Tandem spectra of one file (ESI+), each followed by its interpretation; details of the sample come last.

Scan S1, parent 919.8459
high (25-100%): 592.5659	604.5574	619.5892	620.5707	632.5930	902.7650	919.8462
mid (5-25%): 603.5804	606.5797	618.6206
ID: Tentative composition C57H111N2O6+. This ion alone may not settle the call. Eluted at 28.9 min.

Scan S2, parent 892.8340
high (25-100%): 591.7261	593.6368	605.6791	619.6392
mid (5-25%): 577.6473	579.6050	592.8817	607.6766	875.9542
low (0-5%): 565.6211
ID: Tentative composition C56H110NO6+. Eluted at 29.1 min.

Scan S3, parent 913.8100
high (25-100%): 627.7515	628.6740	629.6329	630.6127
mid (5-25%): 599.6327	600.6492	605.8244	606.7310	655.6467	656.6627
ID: Tentative composition C59H107O6+. The selected precursor is its M+2 isotope peak. Eluted at 29.5 min.

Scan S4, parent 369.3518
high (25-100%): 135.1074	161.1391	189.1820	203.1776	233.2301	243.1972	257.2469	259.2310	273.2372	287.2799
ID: Tentative composition C27H45+. A better scan would help confirm this. Some main peaks are unassigned, so the spectrum may be mixed. Eluted at 29.4 min.

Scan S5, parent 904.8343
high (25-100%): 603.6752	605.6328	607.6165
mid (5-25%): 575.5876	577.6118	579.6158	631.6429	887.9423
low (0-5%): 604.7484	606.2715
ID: The ion is C57H110NO6+. A better scan would help confirm this. Eluted at 29.0 min.

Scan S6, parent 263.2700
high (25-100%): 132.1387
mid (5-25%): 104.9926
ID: Tentative composition C14H35N2O2+. Confidence 0.74. Eluted at 29.6 min.
Peak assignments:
  m/z 132.1387 C7H18NO+

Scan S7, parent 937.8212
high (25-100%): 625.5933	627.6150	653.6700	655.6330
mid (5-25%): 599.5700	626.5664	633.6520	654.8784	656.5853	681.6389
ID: The ion is C59H110NaO6+. A better scan would help confirm this. Eluted at 29.5 min.

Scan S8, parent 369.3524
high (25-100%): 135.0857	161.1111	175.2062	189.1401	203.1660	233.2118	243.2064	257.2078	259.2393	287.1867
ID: Tentative composition C27H45+. A better scan would help confirm this. Some main peaks are unassigned, so the spectrum may be mixed. Eluted at 29.7 min.

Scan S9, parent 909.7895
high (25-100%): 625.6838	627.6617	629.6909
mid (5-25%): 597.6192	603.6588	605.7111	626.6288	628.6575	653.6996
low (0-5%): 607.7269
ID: The ion is C57H106NaO6+. A better scan would help confirm this. Eluted at 28.9 min.

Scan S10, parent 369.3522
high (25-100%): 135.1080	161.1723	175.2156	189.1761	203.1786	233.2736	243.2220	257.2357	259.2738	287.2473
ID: Tentative composition C27H45+. A better scan would help confirm this. Some main peaks are unassigned, so the spectrum may be mixed. Eluted at 29.5 min.

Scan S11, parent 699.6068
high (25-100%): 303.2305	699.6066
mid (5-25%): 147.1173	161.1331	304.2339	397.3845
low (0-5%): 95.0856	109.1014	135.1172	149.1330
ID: Likely SE 29:1/18:2, CCCCCC=CCC=CCCCCCCCC(=O)OC1CCC2(C)C(=CCC3C2CCC2(C)C(C(C)CCC(CC)C(C)C)CCC32)C1 or a close isomer (C47H80O2, [M+Na]+). Likely class: Steroids and steroid derivatives. Confidence 0.78. Eluted at 29.1 min.
Candidates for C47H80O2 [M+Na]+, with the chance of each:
  0.78 SE 29:1/18:2, CCCCCC=CCC=CCCCCCCCC(=O)OC1CCC2(C)C(=CCC3C2CCC2(C)C(C(C)CCC(CC)C(C)C)CCC32)C1
  0.22 none of these
Peak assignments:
  m/z 147.1173 C11H15+
  m/z 161.1331 C12H17+
  m/z 303.2305 C18H32NaO2+
  m/z 397.3845 C29H49+
  m/z 699.6066 precursor

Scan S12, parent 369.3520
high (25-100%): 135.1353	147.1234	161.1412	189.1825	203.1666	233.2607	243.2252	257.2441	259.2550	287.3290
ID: The ion is C27H45+. A better scan would help confirm this. Some main peaks are unassigned, so the spectrum may be mixed. Eluted at 29.1 min.

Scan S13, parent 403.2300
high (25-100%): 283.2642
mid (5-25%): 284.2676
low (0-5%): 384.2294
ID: Formula candidates: C24H35O3S+ (54% of fragment height). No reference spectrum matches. Eluted at 29.8 min.

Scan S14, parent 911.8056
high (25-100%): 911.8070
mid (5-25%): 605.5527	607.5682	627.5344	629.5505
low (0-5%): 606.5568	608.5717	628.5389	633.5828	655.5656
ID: C57H108NaO6+; most likely C57H108O6 as [M+Na]+. No structure assigned. Likely class: Glycerolipids. Confidence 0.87. Eluted at 29.6 min.
Peak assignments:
  m/z 605.5527 C39H73O4+
  m/z 607.5682 C39H75O4+
  m/z 627.5344 C39H72NaO4+
  m/z 655.5656 C41H76NaO4+
  m/z 911.8070 precursor

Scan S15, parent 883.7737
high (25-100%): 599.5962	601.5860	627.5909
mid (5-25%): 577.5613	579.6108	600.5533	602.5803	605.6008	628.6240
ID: The ion is C55H104NaO6+. A better scan would help confirm this. Eluted at 28.9 min.

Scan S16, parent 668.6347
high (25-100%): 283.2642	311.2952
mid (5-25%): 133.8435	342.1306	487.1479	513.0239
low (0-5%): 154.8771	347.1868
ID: A weak lead: CE 18:1, C45H78O2, [M+NH4]+. Confidence 0.53. Eluted at 29.4 min.
Peak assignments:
  m/z 283.2642 C18H35O2+
  m/z 311.2952 C20H39O2+

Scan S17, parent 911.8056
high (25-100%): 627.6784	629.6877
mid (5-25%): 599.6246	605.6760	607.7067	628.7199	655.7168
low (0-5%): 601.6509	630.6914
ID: C57H108NaO6+; most likely C57H108O6 as [M+Na]+. No structure assigned. Likely class: Glycerolipids. A better scan would help confirm this. Confidence 0.81. Eluted at 29.6 min.

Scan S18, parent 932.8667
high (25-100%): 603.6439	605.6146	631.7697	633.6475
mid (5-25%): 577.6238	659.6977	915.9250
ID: Tentative composition C59H114NO6+. Eluted at 29.4 min.

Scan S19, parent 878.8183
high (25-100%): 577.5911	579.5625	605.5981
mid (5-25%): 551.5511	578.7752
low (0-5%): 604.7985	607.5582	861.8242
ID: Tentative composition C55H108NO6+. Eluted at 29.0 min.

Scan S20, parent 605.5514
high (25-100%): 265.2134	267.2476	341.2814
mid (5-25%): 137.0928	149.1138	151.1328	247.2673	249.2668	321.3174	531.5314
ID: The ion is C39H73O4+. A better scan would help confirm this. Eluted at 29.5 min.

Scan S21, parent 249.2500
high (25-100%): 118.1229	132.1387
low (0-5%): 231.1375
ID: No confident formula. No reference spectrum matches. Eluted at 29.8 min.

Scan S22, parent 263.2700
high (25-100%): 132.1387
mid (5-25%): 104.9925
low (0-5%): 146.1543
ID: Tentative composition C14H35N2O2+. Confidence 0.74. Eluted at 29.7 min.
Peak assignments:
  m/z 132.1387 C7H18NO+

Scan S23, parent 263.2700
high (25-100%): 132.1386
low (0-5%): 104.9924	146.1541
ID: Tentative composition C14H35N2O2+. Confidence 0.74. Eluted at 29.0 min.
Peak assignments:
  m/z 132.1386 C7H18NO+

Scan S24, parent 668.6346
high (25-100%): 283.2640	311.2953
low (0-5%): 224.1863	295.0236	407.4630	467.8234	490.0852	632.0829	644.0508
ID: A weak lead: CE 18:1, C45H78O2, [M+NH4]+. Confidence 0.53. Eluted at 29.2 min.
Peak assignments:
  m/z 283.2640 C18H35O2+
  m/z 311.2953 C20H39O2+

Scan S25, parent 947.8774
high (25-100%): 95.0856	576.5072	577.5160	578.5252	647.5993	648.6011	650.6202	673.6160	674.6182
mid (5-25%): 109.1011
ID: Tentative composition C59H115N2O6+. This ion alone may not settle the call. Confidence 0.77. Eluted at 29.5 min.
Peak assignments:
  m/z 95.0856 C7H11+
  m/z 109.1011 C8H13+
  m/z 577.5160 C32H69N2O6+
  m/z 647.5993 C42H79O4+
  m/z 673.6160 C44H81O4+

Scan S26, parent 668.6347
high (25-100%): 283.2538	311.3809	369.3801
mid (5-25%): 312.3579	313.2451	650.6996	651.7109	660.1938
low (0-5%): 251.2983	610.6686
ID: The ion is C45H82NO2+. A better scan would help confirm this. Some main peaks are unassigned, so the spectrum may be mixed. Eluted at 29.4 min.

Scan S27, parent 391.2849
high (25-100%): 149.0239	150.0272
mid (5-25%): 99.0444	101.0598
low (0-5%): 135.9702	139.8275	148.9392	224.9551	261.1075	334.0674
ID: Tentatively Dioctyl Phthalate, CCCCCCCCOC(=O)c1ccccc1C(=O)OCCCCCCCC or a related isomer (C24H38O4, [M+H]+). Likely class: Benzene and substituted derivatives. Confidence 0.58. Eluted at 29.9 min.
Candidates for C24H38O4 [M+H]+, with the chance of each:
  0.08 Diisooctyl phthalate, CC(C)CCCCCOC(=O)c1ccccc1C(=O)OCCCCCC(C)C
  0.07 Dioctyl Phthalate, CCCCCCCCOC(=O)c1ccccc1C(=O)OCCCCCCCC
  0.07 Di-n-2-propylpentylphthalate, CCCC(CCC)COC(=O)c1ccccc1C(=O)OCC(CCC)CCC
  0.78 none of these
Peak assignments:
  m/z 99.0444 C5H7O2+
  m/z 101.0598 C5H9O2+
  m/z 149.0239 C8H5O3+

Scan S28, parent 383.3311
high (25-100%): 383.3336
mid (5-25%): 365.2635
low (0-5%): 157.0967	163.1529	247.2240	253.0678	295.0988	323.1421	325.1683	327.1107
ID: Tentative composition C27H43O+. A better scan would help confirm this. Eluted at 29.8 min.

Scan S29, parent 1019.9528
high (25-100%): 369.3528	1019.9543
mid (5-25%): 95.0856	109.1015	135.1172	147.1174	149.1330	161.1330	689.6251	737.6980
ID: C72H123O2+; most likely C72H122O2 as [M+H]+. No structure assigned. A better scan would help confirm this. Confidence 0.71. Eluted at 29.3 min.
Candidates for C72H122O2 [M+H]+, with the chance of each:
  0.25 CC(C)CCCC(C)C1CCC2C3CC=C4CC(CCCCCCCCC=CCCCCCCCC(=O)OC5CCC6(C)C(=CCC7C6CCC6(C)C(C(C)CCCC(C)C)CCC76)C5)CCC4(C)C3CCC12C
  0.75 none of these
Peak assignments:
  m/z 95.0856 C7H11+
  m/z 109.1015 C8H13+
  m/z 135.1172 C10H15+
  m/z 147.1174 C11H15+
  m/z 149.1330 C11H17+
  m/z 161.1330 C12H17+
  m/z 369.3528 C27H45+
  m/z 689.6251 C48H81O2+
  m/z 737.6980 C54H89+
  m/z 1019.9543 precursor

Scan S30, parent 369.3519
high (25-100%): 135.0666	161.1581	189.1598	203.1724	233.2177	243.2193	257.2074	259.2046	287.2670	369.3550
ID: Fragments with one fitting formula: 135.0666 C6H7N4+. No confident formula. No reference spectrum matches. Eluted at 28.9 min.

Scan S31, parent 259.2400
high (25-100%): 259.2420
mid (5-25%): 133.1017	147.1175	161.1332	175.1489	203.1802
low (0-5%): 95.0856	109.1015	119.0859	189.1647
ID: Fragments with one fitting formula: 109.1015 C8H13+, 95.0856 C7H11+. No confident formula. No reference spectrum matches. Eluted at 29.3 min.

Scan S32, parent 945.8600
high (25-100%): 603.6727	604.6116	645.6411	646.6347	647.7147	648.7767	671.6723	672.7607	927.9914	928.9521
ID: Tentative composition C59H113N2O6+. This ion alone may not settle the call. Eluted at 28.9 min.

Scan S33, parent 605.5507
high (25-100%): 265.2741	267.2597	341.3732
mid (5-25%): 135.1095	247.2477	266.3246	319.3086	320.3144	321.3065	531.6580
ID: Tentative composition C39H73O4+. Eluted at 28.9 min.

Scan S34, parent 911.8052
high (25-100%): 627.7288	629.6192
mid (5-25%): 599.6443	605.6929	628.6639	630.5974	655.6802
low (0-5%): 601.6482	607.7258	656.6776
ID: The ion is C57H108NaO6+. A better scan would help confirm this. Eluted at 29.4 min.

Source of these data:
Organism: Homo sapiens
Instrument: LTQ Velos ETD
Study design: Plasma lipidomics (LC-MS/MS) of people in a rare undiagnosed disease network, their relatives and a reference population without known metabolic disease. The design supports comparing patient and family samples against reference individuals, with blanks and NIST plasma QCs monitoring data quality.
Material: blood plasma
Method: LC-MS/MS lipidomics positive mode
Clinical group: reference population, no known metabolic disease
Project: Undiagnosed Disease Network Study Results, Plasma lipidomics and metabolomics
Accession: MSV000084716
